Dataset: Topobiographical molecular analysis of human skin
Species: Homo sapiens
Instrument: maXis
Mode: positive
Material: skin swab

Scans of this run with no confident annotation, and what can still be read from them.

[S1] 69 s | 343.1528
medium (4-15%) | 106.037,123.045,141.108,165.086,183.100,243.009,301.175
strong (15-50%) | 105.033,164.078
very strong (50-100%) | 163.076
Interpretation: [M+H]+ of C20H22O5; probably Di(propylene glycol) dibenzoate, CC(COCC(C)OC(=O)c1ccccc1)OC(=O)c1ccccc1 or a near isomer. Likely class: Benzene and substituted derivatives. Estimated probability 0.83.
Peaks:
- 105.033 C7H5O+
- 123.045 C7H7O2+
- 163.076 C10H11O2+ (C10H12O3 lost)
- 183.100 C10H15O3+ (C10H8O2 lost)
Candidates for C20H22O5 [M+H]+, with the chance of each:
- Di(propylene glycol) dibenzoate, CC(COCC(C)OC(=O)c1ccccc1)OC(=O)c1ccccc1 30%
- 2-(2-benzoyloxypropoxy)propyl benzoate, CC(COC(=O)c1ccccc1)OCC(C)OC(=O)c1ccccc1 11%
- 3-(3-benzoyloxypropoxy)propyl benzoate, O=C(OCCCOCCCOC(=O)c1ccccc1)c1ccccc1 10%
- 2-(1-benzoyloxypropan-2-yloxy)propyl benzoate, CC(COC(=O)c1ccccc1)OC(C)COC(=O)c1ccccc1 9%
- not listed 40%

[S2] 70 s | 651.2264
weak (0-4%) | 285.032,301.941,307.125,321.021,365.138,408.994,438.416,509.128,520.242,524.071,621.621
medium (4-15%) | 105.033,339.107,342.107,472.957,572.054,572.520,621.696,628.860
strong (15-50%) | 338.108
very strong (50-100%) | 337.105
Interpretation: Ion formula probably C36H36NaO10+. Estimated probability 0.83.
Peaks:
- 105.033 C7H5O+

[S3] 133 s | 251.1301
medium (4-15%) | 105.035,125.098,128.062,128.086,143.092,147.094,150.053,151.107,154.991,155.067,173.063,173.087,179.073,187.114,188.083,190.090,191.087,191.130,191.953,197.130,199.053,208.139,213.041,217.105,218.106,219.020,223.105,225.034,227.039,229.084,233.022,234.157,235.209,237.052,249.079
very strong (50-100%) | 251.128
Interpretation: Ion formula probably C14H19O4+. May be an in-source fragment.

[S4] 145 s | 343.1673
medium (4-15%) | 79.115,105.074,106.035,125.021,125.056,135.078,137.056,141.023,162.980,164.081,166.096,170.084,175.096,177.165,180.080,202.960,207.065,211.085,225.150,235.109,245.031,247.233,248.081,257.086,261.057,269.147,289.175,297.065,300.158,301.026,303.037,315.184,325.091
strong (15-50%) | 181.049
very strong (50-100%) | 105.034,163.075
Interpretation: Ion formula probably C19H23N2O4+. A better scan would help confirm this. Estimated probability 0.65.
Peaks:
- 105.034 C7H5O+
- 125.021 C6H5O3+
- 125.056 C2H9N2O4+
- 135.078 C9H11O+
- 137.056 C3H9N2O4+
- 163.075 C10H11O2+ (C9H12N2O2 lost)
- 175.096 C8H15O4+ (C11H8N2 lost)
- 180.080 C13H10N+ (C6H13NO4 lost)
- 181.049 C9H9O4+ (C10H14N2 lost)
- 207.065 C11H11O4+ (C8H12N2 lost)
- 211.085 C13H11N2O+ (C6H12O3 lost)
- 300.158 C18H22NO3+ (HNCO lost)

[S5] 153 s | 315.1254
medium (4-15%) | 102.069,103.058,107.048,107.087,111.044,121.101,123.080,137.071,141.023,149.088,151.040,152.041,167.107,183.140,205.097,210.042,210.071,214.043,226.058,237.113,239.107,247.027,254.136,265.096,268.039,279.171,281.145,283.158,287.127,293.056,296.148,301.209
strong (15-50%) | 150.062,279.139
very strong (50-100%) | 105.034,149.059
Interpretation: [M+H]+ of C18H18O5; a weak lead is Diethylene glycol dibenzoate, O=C(OCCOCCOC(=O)c1ccccc1)c1ccccc1 or something close to it. Estimated probability 0.58.
Peaks:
- 105.034 C7H5O+
- 107.048 C7H7O+
- 107.087 C8H11+
- 111.044 C6H7O2+
- 121.101 C9H13+ (C9H6O5 lost)
- 123.080 C8H11O+ (C10H8O4 lost)
- 149.059 C9H9O2+ (C9H10O3 lost)
- 151.040 C8H7O3+ (C10H12O2 lost)
- 167.107 C10H15O2+ (C8H4O3 lost)
- 239.107 C16H15O2+ (C2H4O3 lost)
- 287.127 C17H19O4+ (CO lost)
Candidates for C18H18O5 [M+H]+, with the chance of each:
- Diethylene glycol dibenzoate, O=C(OCCOCCOC(=O)c1ccccc1)c1ccccc1 43%
- not listed 57%

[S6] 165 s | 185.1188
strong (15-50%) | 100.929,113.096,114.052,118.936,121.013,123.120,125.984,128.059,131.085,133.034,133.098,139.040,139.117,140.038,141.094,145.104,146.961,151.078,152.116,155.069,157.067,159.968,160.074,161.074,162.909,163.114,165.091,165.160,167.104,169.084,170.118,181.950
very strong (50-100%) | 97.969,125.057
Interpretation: Ion formula probably C10H17O3+. A better scan would help confirm this.

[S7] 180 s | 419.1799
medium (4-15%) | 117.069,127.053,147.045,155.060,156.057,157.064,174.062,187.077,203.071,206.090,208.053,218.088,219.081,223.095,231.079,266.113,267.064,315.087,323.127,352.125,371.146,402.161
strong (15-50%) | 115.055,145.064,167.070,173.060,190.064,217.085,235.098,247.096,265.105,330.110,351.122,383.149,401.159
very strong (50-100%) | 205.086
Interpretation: Likely metal adduct ion. Estimated probability 0.55.

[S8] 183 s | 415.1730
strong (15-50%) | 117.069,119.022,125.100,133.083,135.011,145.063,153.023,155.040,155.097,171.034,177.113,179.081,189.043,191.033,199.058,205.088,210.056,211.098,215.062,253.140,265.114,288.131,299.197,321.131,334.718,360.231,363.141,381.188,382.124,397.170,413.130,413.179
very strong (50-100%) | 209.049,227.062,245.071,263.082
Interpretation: Ion formula probably C18H32KO8+. Another ion of the same compound would help confirm this. Some main peaks are unassigned, so the spectrum may be mixed.

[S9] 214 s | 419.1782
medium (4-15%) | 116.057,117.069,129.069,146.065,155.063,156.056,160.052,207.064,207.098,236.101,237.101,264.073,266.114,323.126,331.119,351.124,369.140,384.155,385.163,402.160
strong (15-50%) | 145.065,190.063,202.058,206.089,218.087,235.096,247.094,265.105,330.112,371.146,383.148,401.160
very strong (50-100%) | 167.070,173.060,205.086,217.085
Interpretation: Likely metal adduct ion. Estimated probability 0.55.

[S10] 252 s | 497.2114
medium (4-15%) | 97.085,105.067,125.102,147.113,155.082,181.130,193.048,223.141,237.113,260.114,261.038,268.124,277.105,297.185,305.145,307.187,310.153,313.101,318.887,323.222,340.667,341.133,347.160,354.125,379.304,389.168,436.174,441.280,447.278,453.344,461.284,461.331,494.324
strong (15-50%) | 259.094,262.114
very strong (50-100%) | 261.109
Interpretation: Ion formula probably C26H34NaO8+. A better scan would help confirm this. Estimated probability 0.73.
Peaks:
- 237.113 C13H17O4+
- 297.185 C20H25O2+
- 313.101 C16H18NaO5+ (C10H16O3 lost)
- 323.222 C19H31O4+ (C7H3NaO4 lost)
- 389.168 C23H26NaO4+ (C3H8O4 lost)

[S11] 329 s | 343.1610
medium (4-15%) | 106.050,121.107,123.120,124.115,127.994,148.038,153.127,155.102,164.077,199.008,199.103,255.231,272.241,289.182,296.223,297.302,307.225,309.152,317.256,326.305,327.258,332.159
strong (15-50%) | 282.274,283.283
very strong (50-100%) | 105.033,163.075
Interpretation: Ion formula probably C19H23N2O4+. A better scan would help confirm this. Estimated probability 0.78.
Peaks:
- 105.033 C7H5O+
- 106.050 C3H8NO3+
- 148.038 C8H6NO2+ (C11H17NO2 lost)
- 153.127 C10H17O+ (C9H6N2O3 lost)
- 163.075 C10H11O2+ (C9H12N2O2 lost)

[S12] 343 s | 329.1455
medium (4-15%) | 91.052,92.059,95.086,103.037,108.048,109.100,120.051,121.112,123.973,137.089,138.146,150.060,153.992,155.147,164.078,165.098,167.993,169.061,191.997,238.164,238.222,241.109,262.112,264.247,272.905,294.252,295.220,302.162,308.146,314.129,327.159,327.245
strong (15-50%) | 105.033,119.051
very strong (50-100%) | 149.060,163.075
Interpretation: Ion formula probably C18H21N2O4+. A better scan would help confirm this. Estimated probability 0.74.
Peaks:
- 91.052 C7H7+
- 95.086 C7H11+
- 103.037 C4H7O3+
- 105.033 C7H5O+
- 109.100 C8H13+
- 149.060 C9H9O2+ (C9H12N2O2 lost)
- 163.075 C10H11O2+ (C8H10N2O2 lost)
- 169.061 C7H9N2O3+ (C11H12O lost)

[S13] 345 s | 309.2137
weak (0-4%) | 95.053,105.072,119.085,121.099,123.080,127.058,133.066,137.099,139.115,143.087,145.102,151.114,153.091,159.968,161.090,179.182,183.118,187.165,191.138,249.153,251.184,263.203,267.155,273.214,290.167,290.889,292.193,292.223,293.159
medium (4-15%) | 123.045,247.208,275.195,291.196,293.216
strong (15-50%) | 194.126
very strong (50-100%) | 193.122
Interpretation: Ion formula probably C17H29N2O3+. A better scan would help confirm this. Estimated probability 0.73.
Peaks:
- 123.045 C7H7O2+ (C10H22N2O lost)
- 193.122 C12H17O2+ (C5H12N2O lost)

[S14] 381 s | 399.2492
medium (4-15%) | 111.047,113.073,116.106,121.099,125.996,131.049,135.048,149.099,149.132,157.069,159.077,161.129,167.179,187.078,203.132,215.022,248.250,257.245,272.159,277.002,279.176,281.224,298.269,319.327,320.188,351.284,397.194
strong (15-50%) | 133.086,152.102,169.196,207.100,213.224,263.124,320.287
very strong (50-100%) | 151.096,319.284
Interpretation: [M+H]+ of C18H39O7P; a weak lead is Tri(butoxyethyl)phosphate, CCCCOCCOP(=O)(OCCOCCCC)OCCOCCCC or something close to it. A better scan would help confirm this. Estimated probability 0.65.
Peaks:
- 131.049 C9H7O+
- 133.086 C6H13O3+
- 149.132 C11H17+
- 151.096 C6H15O4+
- 167.179 C12H23+
- 169.196 C12H25+
- 207.100 C12H15O3+ (C6H25O4P lost)
- 257.245 C16H33O2+ (C2H7O5P lost)
- 281.224 C14H34O3P+ (C4H6O4 lost)
- 319.284 C18H39O4+ (HPO3 lost)
Candidates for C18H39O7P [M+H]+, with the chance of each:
- Tri(butoxyethyl)phosphate, CCCCOCCOP(=O)(OCCOCCCC)OCCOCCCC 30%
- tris[1-(2-methylpropoxy)ethyl] phosphate, CC(C)COC(C)OP(=O)(OC(C)OCC(C)C)OC(C)OCC(C)C 6%
- tris(1-propoxypropyl) phosphate, CCCOC(CC)OP(=O)(OC(CC)OCCC)OC(CC)OCCC 3%
- not listed 61%

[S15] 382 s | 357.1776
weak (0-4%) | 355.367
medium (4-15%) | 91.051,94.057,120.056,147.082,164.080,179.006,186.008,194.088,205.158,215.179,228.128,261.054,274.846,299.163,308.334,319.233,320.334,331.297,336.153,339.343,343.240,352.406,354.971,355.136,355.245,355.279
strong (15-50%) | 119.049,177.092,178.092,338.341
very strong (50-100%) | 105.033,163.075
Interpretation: Ion formula probably C20H25N2O4+. A better scan would help confirm this. Estimated probability 0.73.
Peaks:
- 91.051 C2H7N2O2+
- 105.033 C7H5O+
- 119.049 C8H7O+
- 163.075 C10H11O2+ (C10H14N2O2 lost)
- 205.158 C14H21O+ (C6H4N2O3 lost)
- 215.179 C16H23+ (C4H2N2O4 lost)
- 299.163 C19H23O3+ (CH2N2O lost)

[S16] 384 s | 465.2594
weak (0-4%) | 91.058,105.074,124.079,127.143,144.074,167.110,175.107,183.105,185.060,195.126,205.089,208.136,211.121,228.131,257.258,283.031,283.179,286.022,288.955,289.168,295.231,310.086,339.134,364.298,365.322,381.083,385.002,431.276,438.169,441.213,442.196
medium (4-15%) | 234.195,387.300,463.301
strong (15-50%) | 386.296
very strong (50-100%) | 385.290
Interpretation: Ion formula probably C20H43NaO8P+. Another ion of the same compound would help confirm this. Estimated probability 0.63.
Peaks:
- 385.290 C20H42NaO5+ (HPO3 lost)
